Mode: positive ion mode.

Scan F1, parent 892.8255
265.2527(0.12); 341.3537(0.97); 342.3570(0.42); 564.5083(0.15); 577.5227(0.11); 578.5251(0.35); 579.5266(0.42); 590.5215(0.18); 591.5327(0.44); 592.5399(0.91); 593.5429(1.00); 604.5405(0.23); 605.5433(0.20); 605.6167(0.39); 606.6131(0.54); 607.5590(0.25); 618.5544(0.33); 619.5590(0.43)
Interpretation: Ion formula C56H108NO6+; adduct and structure open. The selected precursor is its M+2 isotope peak. RT 1710 s.

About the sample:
Sample origin: Homo sapiens
Mass spectrometer: LTQ Orbitrap Velos
Sample metadata: strain: HEK293T; time: 48 h; material: cells; treatment: viral protein orf9b plasmid
Title: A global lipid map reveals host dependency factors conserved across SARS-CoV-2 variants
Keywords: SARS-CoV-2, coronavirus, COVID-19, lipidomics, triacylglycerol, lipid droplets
